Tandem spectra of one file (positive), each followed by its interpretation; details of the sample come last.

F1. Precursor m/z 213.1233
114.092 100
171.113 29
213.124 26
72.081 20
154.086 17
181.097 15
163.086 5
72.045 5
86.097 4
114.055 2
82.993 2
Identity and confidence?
Ion C10H17N2O3+, likely [M+H]+ of C10H16N2O3; structure open. RT 4.1 min.
Ranked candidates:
- CC(=O)NCCCCNC(=O)CCC(=O)O as [M+H-H2O]+ (in silico): 0.07
- C#CCOC(=O)NCCCCNC(C)=O as [M+H]+ (in silico): 0.04
- something else: 0.89
Peak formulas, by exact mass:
- 72.045 C3H6NO+ (loss of C7H11NO2)
- 72.081 C4H10N+ (loss of C6H7NO3)
- 86.097 C5H12N+ (loss of C5H5NO3)
- 114.092 C6H12NO+ (loss of C4H5NO2)
- 154.086 C8H12NO2+ (loss of C2H5NO)
- 163.086 C9H11N2O+ (loss of CH6O2)
- 171.113 C8H15N2O2+ (loss of C2H2O)
- 181.097 C9H13N2O2+ (loss of CH4O)
- 213.124 precursor

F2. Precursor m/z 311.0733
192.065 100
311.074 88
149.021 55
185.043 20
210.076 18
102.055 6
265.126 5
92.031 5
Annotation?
Best ion formula, uncertain: C12H16NaO8+. RT 4.1 min.

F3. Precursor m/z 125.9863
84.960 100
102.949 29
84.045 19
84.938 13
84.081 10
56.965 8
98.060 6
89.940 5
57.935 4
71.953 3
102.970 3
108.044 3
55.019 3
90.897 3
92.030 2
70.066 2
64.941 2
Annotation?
Likely inorganic or metal-containing ion. RT 4.1 min.

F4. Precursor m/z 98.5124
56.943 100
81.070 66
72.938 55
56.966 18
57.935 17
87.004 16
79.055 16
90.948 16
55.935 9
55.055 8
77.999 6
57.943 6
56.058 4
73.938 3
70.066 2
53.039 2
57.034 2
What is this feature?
Unknown. RT 4.1 min.

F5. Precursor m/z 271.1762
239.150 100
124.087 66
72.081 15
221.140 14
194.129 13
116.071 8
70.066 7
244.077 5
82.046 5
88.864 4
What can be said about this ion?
Ion C12H23N4O3+, likely [M+H]+ of C12H22N4O3; structure open. Class: Carboxylic acids and derivatives. RT 4.1 min.
Peak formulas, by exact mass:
- 70.066 C4H8N+
- 72.081 C4H10N+ (loss of C8H13N3O3)
- 116.071 C5H10NO2+ (loss of C7H13N3O)
- 124.087 C6H10N3+ (loss of C6H13NO3)
- 194.129 C10H16N3O+ (loss of C2H7NO2)

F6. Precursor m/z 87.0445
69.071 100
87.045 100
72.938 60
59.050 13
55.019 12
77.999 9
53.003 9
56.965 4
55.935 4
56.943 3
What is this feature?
Losses from the precursor: CO to 59.050, CH4O to 55.019. RT 4.1 min.

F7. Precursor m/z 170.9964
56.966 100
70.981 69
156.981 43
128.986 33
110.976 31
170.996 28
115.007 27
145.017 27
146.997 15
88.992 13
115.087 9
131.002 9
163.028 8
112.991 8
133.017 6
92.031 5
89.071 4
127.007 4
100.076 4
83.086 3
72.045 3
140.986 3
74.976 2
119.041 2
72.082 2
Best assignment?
Likely calcium adduct ion: CaC5H7O4+. RT 4.1 min.

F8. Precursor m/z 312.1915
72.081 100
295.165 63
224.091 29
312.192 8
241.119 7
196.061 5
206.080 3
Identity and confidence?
Ion C15H26N3O4+, likely [M+H]+ of C15H25N3O4; structure open. RT 4.1 min.
Peak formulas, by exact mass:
- 72.081 C4H10N+
- 196.061 C9H10NO4+ (loss of C6H16N2)
- 241.119 C11H17N2O4+ (loss of C4H9N)
- 312.192 precursor

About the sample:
Organism: Caenorhabditis elegans
Instrument: Q Exactive HF
Method: MS2 acquisition: top5
Genotype: wild type (N2)
Material: worm body (endo-metabolome)
Title: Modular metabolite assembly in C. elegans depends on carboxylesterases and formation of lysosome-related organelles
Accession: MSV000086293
